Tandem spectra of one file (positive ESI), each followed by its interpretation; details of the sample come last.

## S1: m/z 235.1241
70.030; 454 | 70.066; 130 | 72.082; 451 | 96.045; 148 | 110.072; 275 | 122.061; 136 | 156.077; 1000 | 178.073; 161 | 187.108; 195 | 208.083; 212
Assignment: Small ions: 72.082 C4H10N+, 70.066 C4H8N+, 70.030 C3H4NO+. Formula: undetermined. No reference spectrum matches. Elutes at 331 s.

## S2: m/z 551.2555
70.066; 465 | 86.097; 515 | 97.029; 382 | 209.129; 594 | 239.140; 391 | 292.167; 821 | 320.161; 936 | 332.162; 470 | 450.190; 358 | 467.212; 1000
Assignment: Small ions: 97.029 C5H5O2+, 86.097 C5H12N+, 70.066 C4H8N+. Commonly read as 86.097 (leucine or isoleucine immonium), 70.066 (proline immonium), though other structures fit. Formula: undetermined. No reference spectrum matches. Elutes at 331 s.

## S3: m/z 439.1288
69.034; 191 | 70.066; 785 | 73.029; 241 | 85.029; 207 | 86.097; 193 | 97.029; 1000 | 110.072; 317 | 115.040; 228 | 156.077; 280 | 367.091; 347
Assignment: Small ions: 156.077 C6H10N3O2+, 115.040 C5H7O3+, 110.072 C5H8N3+, 97.029 C5H5O2+, 86.097 C5H12N+, 85.029 C4H5O2+, 73.029 C3H5O2+, 70.066 C4H8N+, 69.034 C4H5O+. Commonly read as 110.072 (histidine immonium), 86.097 (leucine or isoleucine immonium), 70.066 (proline immonium), though other structures fit. Formula: undetermined. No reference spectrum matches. Elutes at 331 s.

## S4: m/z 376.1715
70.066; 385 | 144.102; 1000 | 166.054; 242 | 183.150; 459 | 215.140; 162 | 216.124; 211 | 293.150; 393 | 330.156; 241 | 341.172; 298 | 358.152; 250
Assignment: Small ions: 144.102 C7H14NO2+, 70.066 C4H8N+. Commonly read as 70.066 (proline immonium), though other structures fit. Candidate ion formulas, none certain: C15H26N3O8+, score 0.44. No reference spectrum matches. Elutes at 331 s.

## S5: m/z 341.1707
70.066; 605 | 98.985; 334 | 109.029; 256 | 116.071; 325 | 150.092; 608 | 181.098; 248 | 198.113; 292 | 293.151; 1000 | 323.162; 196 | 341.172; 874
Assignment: [M+H]+ of C16H24N2O6; best candidate, uncertain: Miridesap, O=C(O)C1CCCN1C(=O)CCCCC(=O)N1CCCC1C(=O)O. (p = 0.56). Elutes at 332 s.
Candidates for C16H24N2O6 [M+H]+, with the chance of each: Miridesap, O=C(O)C1CCCN1C(=O)CCCCC(=O)N1CCCC1C(=O)O: 56%; CCC(C)C(NC(=O)C1OC1C(C)=O)C(=O)N1CCCC1C(=O)O: 4%; not listed: 40%
Assigned peaks: 341.172: C16H25N2O6+ (precursor); 323.162: C16H23N2O5+ (H2O lost); 293.151: C15H21N2O4+ (CH4O2 lost); 198.113: C10H16NO3+; 181.098: C9H13N2O2+; 150.092: C9H12NO+; 116.071: C5H10NO2+; 109.029: C6H5O2+; 70.066: C4H8N+

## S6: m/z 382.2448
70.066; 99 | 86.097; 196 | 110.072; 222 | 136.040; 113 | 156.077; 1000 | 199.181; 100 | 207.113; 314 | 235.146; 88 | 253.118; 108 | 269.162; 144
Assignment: [M+H]+ of C18H31N5O4; a weak lead is CCC(C)C(NC(=O)C(Cc1cnc[nH]1)NC(=O)C(N)CC(C)C)C(=O)O or something close to it. Likely class: Polypeptides. (p = 0.50). Elutes at 332 s.
Assigned peaks: 269.162: C12H21N4O3+; 253.118: C10H15N5O3+•; 235.146: C13H19N2O2+; 207.113: C11H15N2O2+; 199.181: C11H23N2O+; 156.077: C6H10N3O2+; 136.040: C7H6NO2+; 110.072: C5H8N3+; 86.097: C5H12N+; 70.066: C4H8N+

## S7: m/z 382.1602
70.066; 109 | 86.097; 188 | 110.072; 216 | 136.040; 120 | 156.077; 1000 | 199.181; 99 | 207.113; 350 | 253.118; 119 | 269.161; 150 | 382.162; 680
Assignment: Losses from the precursor: C5H7NO3 to 253.118. Small ions: 156.077 C6H10N3O2+, 110.072 C5H8N3+, 86.097 C5H12N+, 70.066 C4H8N+. Commonly read as 110.072 (histidine immonium), 86.097 (leucine or isoleucine immonium), though other structures fit. Formula: undetermined. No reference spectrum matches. Elutes at 332 s.

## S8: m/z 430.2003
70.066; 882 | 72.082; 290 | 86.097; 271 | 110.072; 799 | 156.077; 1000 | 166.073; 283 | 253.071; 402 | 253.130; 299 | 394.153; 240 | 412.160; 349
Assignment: Small ions: 166.073 C6H8N5O+, 156.077 C6H10N3O2+, 110.072 C5H8N3+, 86.097 C5H12N+, 72.082 C4H10N+, 70.066 C4H8N+. Commonly read as 110.072 (histidine immonium), 86.097 (leucine or isoleucine immonium), 70.066 (proline immonium), though other structures fit. Formula: undetermined. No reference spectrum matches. Elutes at 332 s.

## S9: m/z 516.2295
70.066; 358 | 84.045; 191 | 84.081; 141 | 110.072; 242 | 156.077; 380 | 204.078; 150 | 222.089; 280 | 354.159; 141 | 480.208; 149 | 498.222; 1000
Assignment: Losses from the precursor: H2O to 498.222. Candidate ion formulas, none certain: C21H34N5O10+, score 0.64. Top candidate: [M+H]+ of C21H33N5O10. Assuming C21H34N5O10+: peaks explained: 498.222 C21H32N5O9+, 222.089 C10H12N3O3+, 204.078 C10H10N3O2+, 156.077 C6H10N3O2+, 110.072 C5H8N3+, 84.081 C5H10N+, 84.045 C4H6NO+, 70.066 C4H8N+. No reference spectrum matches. Elutes at 332 s.

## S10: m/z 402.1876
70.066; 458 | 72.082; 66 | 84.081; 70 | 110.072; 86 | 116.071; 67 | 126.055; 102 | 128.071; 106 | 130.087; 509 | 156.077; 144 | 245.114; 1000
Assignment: Best ion formula, uncertain: C17H28N3O8+. (p = 0.57). Elutes at 332 s.
Assigned peaks: 245.114: C10H17N2O5+; 156.077: C6H10N3O2+; 130.087: C6H12NO2+; 128.071: C6H10NO2+; 126.055: C6H8NO2+; 116.071: C5H10NO2+; 110.072: C5H8N3+; 84.081: C5H10N+; 72.082: C4H10N+; 70.066: C4H8N+

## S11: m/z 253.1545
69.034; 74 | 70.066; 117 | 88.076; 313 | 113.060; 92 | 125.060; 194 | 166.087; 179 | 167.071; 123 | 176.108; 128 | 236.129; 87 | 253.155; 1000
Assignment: The ion is C13H21N2O3+. A better scan would help confirm this. (p = 0.93). Elutes at 332 s.
Assigned peaks: 253.155: C13H21N2O3+ (precursor); 236.129: C13H18NO3+ (NH3 lost); 176.108: C11H14NO+ (C2H7NO2 lost); 167.071: C9H11O3+ (C4H10N2 lost); 166.087: C9H12NO2+ (C4H9NO lost); 125.060: C7H9O2+; 113.060: C6H9O2+; 88.076: C4H10NO+; 70.066: C4H8N+; 69.034: C4H5O+

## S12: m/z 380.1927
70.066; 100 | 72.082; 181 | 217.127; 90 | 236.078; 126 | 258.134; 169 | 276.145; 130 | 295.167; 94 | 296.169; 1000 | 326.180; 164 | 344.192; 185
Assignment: Small ions: 72.082 C4H10N+, 70.066 C4H8N+. Formula: undetermined. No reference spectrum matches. Elutes at 332 s.

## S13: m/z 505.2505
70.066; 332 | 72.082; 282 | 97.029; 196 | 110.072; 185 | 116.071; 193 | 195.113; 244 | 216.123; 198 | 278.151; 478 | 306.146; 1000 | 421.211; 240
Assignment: Small ions: 116.071 C5H10NO2+, 110.072 C5H8N3+, 97.029 C5H5O2+, 72.082 C4H10N+, 70.066 C4H8N+. Commonly read as 110.072 (histidine immonium), 70.066 (proline immonium), though other structures fit. Formula: undetermined. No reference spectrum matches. Elutes at 332 s.

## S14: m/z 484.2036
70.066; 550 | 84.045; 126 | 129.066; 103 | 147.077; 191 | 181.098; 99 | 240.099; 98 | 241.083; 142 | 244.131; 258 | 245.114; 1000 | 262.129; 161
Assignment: Best ion formula, uncertain: C19H34NO13+. A better scan would help confirm this. Some main peaks are unassigned, so the spectrum may be mixed. Elutes at 332 s.

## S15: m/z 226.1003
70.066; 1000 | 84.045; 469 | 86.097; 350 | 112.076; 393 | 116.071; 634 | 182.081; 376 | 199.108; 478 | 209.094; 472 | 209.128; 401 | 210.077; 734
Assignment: Small ions: 112.076 C6H10NO+, 86.097 C5H12N+, 84.045 C4H6NO+, 70.066 C4H8N+. Commonly read as 86.097 (leucine or isoleucine immonium), 84.045 (glutamate or glutamine fragment), 70.066 (proline immonium), though other structures fit. Formula: undetermined. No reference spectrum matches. Elutes at 332 s.

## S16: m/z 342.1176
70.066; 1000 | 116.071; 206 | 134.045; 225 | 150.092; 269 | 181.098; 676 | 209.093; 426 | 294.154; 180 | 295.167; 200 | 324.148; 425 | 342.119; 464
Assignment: Best ion formula, uncertain: C15H20NO8+. This ion alone may not settle the call. (p = 0.61). Elutes at 333 s.
Assigned peaks: 342.119: C15H20NO8+ (precursor); 150.092: C9H12NO+; 134.045: C4H8NO4+; 116.071: C5H10NO2+; 70.066: C4H8N+

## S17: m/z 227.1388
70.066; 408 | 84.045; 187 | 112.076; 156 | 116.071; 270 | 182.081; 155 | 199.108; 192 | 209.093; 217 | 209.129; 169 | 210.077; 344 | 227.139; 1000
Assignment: Ion C11H19N2O3+, likely [M+H]+ of C11H18N2O3; structure open. (p = 0.79). Elutes at 333 s.
Assigned peaks: 227.139: C11H19N2O3+ (precursor); 209.129: C11H17N2O2+ (H2O lost); 199.108: C9H15N2O3+ (C2H4 lost); 182.081: C9H12NO3+ (C2H7N lost); 116.071: C5H10NO2+; 112.076: C6H10NO+; 84.045: C4H6NO+; 70.066: C4H8N+

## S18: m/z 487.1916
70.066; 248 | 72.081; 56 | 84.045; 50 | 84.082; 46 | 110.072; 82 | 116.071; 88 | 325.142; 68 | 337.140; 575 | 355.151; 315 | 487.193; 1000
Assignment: Losses from the precursor: C5H8O4 to 355.151. Small ions: 116.071 C5H10NO2+, 110.072 C5H8N3+, 84.045 C4H6NO+, 72.081 C4H10N+, 70.066 C4H8N+. Commonly read as 70.066 (proline immonium), though other structures fit. Formula: undetermined. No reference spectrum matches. Elutes at 333 s.

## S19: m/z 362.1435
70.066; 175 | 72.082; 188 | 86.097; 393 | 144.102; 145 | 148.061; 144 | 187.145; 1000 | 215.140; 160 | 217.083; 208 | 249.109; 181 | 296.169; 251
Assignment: Best ion formula, uncertain: C15H24NO9+. This ion alone may not settle the call. Some main peaks are unassigned, so the spectrum may be mixed. Elutes at 333 s.

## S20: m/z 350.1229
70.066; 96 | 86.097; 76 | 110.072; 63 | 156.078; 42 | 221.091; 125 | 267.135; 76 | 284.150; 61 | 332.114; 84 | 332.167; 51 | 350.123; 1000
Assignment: Best ion formula, uncertain: C17H20NO7+. (p = 0.53). Elutes at 333 s.
Assigned peaks: 350.123: C17H20NO7+ (precursor); 332.114: C17H18NO6+ (H2O lost); 86.097: C5H12N+; 70.066: C4H8N+

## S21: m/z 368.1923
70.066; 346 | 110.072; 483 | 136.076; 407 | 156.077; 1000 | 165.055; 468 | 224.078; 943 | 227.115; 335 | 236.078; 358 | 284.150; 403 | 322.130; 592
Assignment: Small ions: 156.077 C6H10N3O2+, 136.076 C8H10NO+, 110.072 C5H8N3+, 70.066 C4H8N+. Commonly read as 136.076 (tyrosine immonium), 110.072 (histidine immonium), 70.066 (proline immonium), though other structures fit. Formula: undetermined. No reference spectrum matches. Elutes at 333 s.

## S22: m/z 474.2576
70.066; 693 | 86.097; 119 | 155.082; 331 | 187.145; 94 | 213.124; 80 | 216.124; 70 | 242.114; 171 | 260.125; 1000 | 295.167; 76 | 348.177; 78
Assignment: Small ions: 155.082 C7H11N2O2+, 86.097 C5H12N+, 70.066 C4H8N+. Commonly read as 70.066 (proline immonium), though other structures fit. Formula: undetermined. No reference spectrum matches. Elutes at 333 s.

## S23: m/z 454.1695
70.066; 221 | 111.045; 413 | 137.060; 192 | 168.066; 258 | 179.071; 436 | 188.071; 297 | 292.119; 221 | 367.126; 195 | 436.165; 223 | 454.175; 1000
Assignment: Best ion formula, uncertain: C21H28NO10+. (p = 0.72). Elutes at 333 s.
Assigned peaks: 454.175: C21H28NO10+ (precursor); 292.119: C15H18NO5+; 188.071: C11H10NO2+; 179.071: C10H11O3+; 168.066: C8H10NO3+; 137.060: C8H9O2+; 111.045: C6H7O2+; 70.066: C4H8N+

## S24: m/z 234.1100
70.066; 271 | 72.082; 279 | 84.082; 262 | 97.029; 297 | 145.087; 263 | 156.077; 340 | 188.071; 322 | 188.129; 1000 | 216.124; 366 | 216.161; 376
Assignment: Small ions: 156.077 C6H10N3O2+, 145.087 C7H13O3+, 97.029 C5H5O2+, 84.082 C5H10N+, 72.082 C4H10N+, 70.066 C4H8N+. Commonly read as 84.082 (lysine or pipecolate immonium), 70.066 (proline immonium), though other structures fit. Formula: undetermined. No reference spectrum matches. Elutes at 333 s.

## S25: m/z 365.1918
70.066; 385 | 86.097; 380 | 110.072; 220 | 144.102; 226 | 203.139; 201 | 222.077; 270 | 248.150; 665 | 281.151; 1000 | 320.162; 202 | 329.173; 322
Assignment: Best ion formula, uncertain: C15H29N2O8+. The call may need more than this one scan. (p = 0.52). Elutes at 333 s.
Assigned peaks: 329.173: C15H25N2O6+ (2 H2O lost); 281.151: C14H21N2O4+ (CH8O4 lost); 248.150: C11H22NO5+; 203.139: C9H19N2O3+; 144.102: C7H14NO2+; 86.097: C5H12N+; 70.066: C4H8N+

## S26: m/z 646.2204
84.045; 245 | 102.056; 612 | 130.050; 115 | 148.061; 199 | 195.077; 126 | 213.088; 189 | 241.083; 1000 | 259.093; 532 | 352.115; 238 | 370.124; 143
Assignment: Ion C25H36N5O15+, likely [M+H]+ of C25H35N5O15; structure open. (p = 0.84). Elutes at 334 s.
Assigned peaks: 352.115: C15H18N3O7+; 259.093: C10H15N2O6+; 241.083: C10H13N2O5+; 213.088: C9H13N2O4+; 195.077: C9H11N2O3+; 148.061: C5H10NO4+; 130.050: C5H8NO3+; 102.056: C4H8NO2+; 84.045: C4H6NO+

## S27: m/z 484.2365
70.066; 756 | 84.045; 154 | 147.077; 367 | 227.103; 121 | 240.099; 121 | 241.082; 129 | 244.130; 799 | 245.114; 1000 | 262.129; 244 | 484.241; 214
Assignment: Small ions: 147.077 C5H11N2O3+, 84.045 C4H6NO+, 70.066 C4H8N+. Commonly read as 84.045 (glutamate or glutamine fragment), 70.066 (proline immonium), though other structures fit. Formula: undetermined. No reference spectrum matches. Elutes at 334 s.

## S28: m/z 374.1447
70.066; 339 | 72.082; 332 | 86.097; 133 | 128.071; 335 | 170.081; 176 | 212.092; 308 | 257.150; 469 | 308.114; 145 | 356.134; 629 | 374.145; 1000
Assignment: Ion C16H24NO9+, likely [M+H]+ of C16H23NO9; structure open. A better scan would help confirm this. (p = 0.75). Elutes at 334 s.
Assigned peaks: 374.145: C16H24NO9+ (precursor); 308.114: C15H18NO6+ (CH6O3 lost); 212.092: C10H14NO4+; 170.081: C8H12NO3+; 128.071: C6H10NO2+; 86.097: C5H12N+; 72.082: C4H10N+; 70.066: C4H8N+

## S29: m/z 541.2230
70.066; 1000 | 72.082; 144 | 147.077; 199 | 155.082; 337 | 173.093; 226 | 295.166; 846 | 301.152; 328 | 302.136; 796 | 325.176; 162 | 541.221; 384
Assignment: Small ions: 173.093 C7H13N2O3+, 155.082 C7H11N2O2+, 147.077 C5H11N2O3+, 72.082 C4H10N+, 70.066 C4H8N+. Commonly read as 70.066 (proline immonium), though other structures fit. Formula: undetermined. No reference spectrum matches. Elutes at 334 s.

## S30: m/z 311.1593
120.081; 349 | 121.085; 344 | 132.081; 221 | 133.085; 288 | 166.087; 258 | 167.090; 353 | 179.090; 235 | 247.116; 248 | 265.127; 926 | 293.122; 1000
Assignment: Small ions: 132.081 C9H10N+, 120.081 C8H10N+. Commonly read as 120.081 (phenylalanine immonium), though other structures fit. Formula: undetermined. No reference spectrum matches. Elutes at 334 s.

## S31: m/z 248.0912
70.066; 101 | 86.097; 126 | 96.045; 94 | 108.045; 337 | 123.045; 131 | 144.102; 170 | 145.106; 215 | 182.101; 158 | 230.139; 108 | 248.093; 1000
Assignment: Best ion formula, uncertain: C13H14NO4+. (p = 0.82). Elutes at 334 s.
Assigned peaks: 248.093: C13H14NO4+ (precursor); 123.045: C7H7O2+; 108.045: C6H6NO+; 96.045: C5H6NO+; 70.066: C4H8N+

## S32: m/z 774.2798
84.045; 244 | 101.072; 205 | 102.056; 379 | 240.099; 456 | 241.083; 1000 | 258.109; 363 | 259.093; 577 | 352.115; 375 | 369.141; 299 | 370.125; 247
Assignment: Small ions: 102.056 C4H8NO2+, 101.072 C4H9N2O+, 84.045 C4H6NO+. Commonly read as 84.045 (glutamate or glutamine fragment), though other structures fit. Formula: undetermined. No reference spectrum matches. Elutes at 334 s.

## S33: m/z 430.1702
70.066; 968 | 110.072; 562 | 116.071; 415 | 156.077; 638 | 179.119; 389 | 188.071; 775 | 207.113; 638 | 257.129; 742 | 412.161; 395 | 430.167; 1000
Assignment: Losses from the precursor: H2O to 412.161. Small ions: 156.077 C6H10N3O2+, 116.071 C5H10NO2+, 110.072 C5H8N3+, 70.066 C4H8N+. Commonly read as 110.072 (histidine immonium), 70.066 (proline immonium), though other structures fit. Formula: undetermined. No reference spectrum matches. Elutes at 334 s.

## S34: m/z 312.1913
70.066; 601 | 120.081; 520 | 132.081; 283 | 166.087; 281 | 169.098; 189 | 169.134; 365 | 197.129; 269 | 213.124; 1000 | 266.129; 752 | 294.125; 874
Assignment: [M+H]+ of C15H25N3O4; probably Val-pro-pro, CC(C)C(N)C(=O)N1CCCC1C(=O)N1CCCC1C(=O)O or a near isomer. (p = 0.84). Elutes at 334 s.
Candidates for C15H25N3O4 [M+H]+, with the chance of each: Val-pro-pro, CC(C)C(N)C(=O)N1CCCC1C(=O)N1CCCC1C(=O)O: 16%; not listed: 84%
Assigned peaks: 213.124: C10H17N2O3+ (C5H9NO lost); 197.129: C10H17N2O2+; 169.134: C9H17N2O+; 169.098: C8H13N2O2+; 166.087: C9H12NO2+; 132.081: C9H10N+; 120.081: C8H10N+; 70.066: C4H8N+

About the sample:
Source given for the study: cereal vinegar sediment (food)
Acquired on: Q Exactive HF-X
Study design: Untargeted LC-MS/MS profiling of the metabolite composition of cereal vinegar sediment, a precipitate from traditional grain vinegar. Runs are replicate extracts of the same sediment in positive mode; the hepatoprotective mouse study is not part of these runs.
Sample: extract: 80% methanol; material: cereal vinegar sediment; method: positive mode, HSS T3, Q Exactive HF-X
Project: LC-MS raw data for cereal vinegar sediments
